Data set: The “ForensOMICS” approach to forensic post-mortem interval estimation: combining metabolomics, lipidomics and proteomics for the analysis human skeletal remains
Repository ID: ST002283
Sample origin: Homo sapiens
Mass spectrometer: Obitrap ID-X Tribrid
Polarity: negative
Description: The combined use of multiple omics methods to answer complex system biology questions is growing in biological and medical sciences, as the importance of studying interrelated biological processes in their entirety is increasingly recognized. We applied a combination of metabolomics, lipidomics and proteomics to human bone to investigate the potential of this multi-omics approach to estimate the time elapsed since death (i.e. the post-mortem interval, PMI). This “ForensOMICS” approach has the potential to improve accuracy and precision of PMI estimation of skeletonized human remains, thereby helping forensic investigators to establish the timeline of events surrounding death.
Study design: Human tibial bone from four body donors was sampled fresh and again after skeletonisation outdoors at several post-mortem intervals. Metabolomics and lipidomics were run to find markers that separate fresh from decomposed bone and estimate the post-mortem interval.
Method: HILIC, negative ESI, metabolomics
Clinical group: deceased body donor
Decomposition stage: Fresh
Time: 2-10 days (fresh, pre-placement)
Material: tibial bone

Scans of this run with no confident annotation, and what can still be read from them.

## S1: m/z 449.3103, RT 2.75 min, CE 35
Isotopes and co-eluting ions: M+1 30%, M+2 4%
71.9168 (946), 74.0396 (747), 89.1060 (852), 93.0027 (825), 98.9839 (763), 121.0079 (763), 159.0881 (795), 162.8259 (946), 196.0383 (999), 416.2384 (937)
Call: Tentative composition C27H45O3S-. Another ion of the same compound would help confirm this. Much of the strong signal is not assigned to this ion.

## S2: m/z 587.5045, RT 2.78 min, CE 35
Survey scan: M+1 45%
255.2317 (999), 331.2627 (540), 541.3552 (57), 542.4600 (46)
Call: Tentative composition C38H67O4-. A better scan would help confirm this. Confidence 0.69.
Assigned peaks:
255.2317 C16H31O2-
331.2627 C22H35O2-

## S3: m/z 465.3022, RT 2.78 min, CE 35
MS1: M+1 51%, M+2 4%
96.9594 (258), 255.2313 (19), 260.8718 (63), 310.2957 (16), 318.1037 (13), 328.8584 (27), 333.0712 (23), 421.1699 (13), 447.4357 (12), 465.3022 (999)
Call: Tentatively cholesterol sulfate, CC(C)CCCC(C)C1CCC2C3CC=C4CC(OS(=O)(=O)O)CCC4(C)C3CCC12C or a related isomer (C27H46O4S, [M-H]-). Confidence 0.61.
Ranked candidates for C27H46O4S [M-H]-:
cholesterol sulfate, CC(C)CCCC(C)C1CCC2C3CC=C4CC(OS(=O)(=O)O)CCC4(C)C3CCC12C, p=0.28
CC(CCC(C)(C)C)C1CCC2C3CC=C4CC(OS(=O)(=O)O)CCC4(C)C3CCC12C, p=0.03
something else, p=0.69
Assigned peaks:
96.9594 HO4S-
255.2313 C16H31O2-
465.3022 C27H45O4S- (precursor)

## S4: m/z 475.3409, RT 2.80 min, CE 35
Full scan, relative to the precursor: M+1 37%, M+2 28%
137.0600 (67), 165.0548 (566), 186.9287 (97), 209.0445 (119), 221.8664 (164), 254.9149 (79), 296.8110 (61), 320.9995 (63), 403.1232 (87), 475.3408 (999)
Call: Tentative composition C29H47O5-. A better scan would help confirm this.

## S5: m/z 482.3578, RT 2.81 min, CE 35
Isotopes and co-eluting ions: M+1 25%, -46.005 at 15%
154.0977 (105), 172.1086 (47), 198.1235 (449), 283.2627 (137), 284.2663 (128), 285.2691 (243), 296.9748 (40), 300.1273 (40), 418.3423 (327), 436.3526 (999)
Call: Tentative composition C26H48N3O5-. A better scan would help confirm this. Confidence 0.78.
Assigned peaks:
154.0977 C7H12N3O-
172.1086 C7H14N3O2-
198.1235 C9H16N3O2-
283.2627 C18H35O2-
418.3423 C25H44N3O2- (loss of CH2O2 + H2O)
436.3526 C25H46N3O3- (loss of CH2O2)

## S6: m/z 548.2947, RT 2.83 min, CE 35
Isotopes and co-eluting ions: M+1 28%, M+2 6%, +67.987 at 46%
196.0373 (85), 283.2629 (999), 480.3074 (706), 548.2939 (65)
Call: A weak lead: LPE 18:0, C23H48NO7P, [M-H+HCOONa]-. Another ion of the same compound would help confirm this. Confidence 0.68.
Assigned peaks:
283.2629 C18H35O2-
548.2939 C24H48NNaO9P- (precursor)

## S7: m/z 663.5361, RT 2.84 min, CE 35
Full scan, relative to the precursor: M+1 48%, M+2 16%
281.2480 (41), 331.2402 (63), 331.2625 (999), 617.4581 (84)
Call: Tentative composition C44H71O4-. A better scan would help confirm this. Confidence 0.84.
Assigned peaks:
281.2480 C18H33O2-
331.2402 C25H31-
331.2625 C22H35O2-

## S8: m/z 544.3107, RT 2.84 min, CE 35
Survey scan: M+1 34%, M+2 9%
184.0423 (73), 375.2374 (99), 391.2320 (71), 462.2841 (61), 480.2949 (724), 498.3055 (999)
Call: Mass differences fit CH2O2 to 498.3055, CH2O2 + H2O to 480.2949. Tentative formulas, best first: C31H46NO5S-, score 0.19.

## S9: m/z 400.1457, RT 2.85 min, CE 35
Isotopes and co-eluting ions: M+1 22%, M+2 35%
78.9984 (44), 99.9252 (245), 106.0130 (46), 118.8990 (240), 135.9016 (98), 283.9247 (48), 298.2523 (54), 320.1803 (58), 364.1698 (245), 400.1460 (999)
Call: Mass differences fit HCl to 364.1698, HPO3 to 320.1803.

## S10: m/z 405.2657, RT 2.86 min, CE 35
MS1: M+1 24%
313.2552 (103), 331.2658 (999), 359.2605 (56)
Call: Mass differences fit C2H2O3 to 331.2658. Tentative formulas, best first: C24H37O5-, score 0.77. Under C24H37O5-: assigned ions: 359.2605 C23H35O3-, 331.2658 C22H35O2-, 313.2552 C22H33O-.

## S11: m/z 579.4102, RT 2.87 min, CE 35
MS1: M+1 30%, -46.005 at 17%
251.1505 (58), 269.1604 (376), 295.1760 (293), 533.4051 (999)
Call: Mass differences fit CH2O2 to 533.4051. Tentative formulas, best first: C30H59O10-, score 0.72. Under C30H59O10-: peaks explained: 533.4051 C29H57O8-, 295.1760 C13H27O7-, 269.1604 C11H25O7-, 251.1505 C11H23O6-.

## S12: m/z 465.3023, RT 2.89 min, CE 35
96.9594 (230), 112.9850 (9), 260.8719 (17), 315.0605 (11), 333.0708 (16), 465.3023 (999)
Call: Tentatively cholesterol sulfate, CC(C)CCCC(C)C1CCC2C3CC=C4CC(OS(=O)(=O)O)CCC4(C)C3CCC12C or a related isomer (C27H46O4S, [M-H]-). Class: Steroids and steroid derivatives. Confidence 0.61.
Ranked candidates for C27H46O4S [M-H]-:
cholesterol sulfate, CC(C)CCCC(C)C1CCC2C3CC=C4CC(OS(=O)(=O)O)CCC4(C)C3CCC12C, p=0.44
something else, p=0.56
Assigned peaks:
96.9594 HO4S-
465.3023 C27H45O4S- (precursor)

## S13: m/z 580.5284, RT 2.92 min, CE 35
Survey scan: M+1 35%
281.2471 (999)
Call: Tentative composition C36H70NO4-. Confidence 0.68.
Assigned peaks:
281.2471 C18H33O2-

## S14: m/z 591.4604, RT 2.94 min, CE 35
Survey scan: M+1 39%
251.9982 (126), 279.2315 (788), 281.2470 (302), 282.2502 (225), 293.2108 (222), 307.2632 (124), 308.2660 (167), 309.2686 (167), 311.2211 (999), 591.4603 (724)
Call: Likely formula C36H64O6 ([M-H]-, ion C36H63O6-). Class: Fatty Acyls. Confidence 0.92.
Ranked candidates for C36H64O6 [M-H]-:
CCCCCC=CCC=CCCCCCCCC(=O)OC(CCCCC)C(O)C=CC(O)CCCCCCCC(=O)O (in silico), p=0.06
12-(12-hydroxy-2-oxooctadec-9-enoyl)oxyoctadec-9-enoic acid, CCCCCCC(O)CC=CCCCCCCC(=O)C(=O)OC(CC=CCCCCCCCC(=O)O)CCCCCC, p=0.05
something else, p=0.89
Assigned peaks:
279.2315 C18H31O2-
281.2470 C18H33O2-
293.2108 C18H29O3-
307.2632 C20H35O2-
311.2211 C18H31O4-
591.4603 C36H63O6- (precursor)

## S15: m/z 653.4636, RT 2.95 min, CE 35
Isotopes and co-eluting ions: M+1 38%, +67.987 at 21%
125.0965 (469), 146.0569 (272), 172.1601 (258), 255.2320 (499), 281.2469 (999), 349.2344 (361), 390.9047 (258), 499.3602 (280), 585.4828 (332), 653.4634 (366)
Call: The ion is C37H65O9-. Class: Glycerolipids. A better scan would help confirm this. Confidence 0.98.
Assigned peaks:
125.0965 C8H13O-
255.2320 C16H31O2-
281.2469 C18H33O2-
349.2344 C21H33O4-
499.3602 C28H51O7-
653.4634 C37H65O9- (precursor)
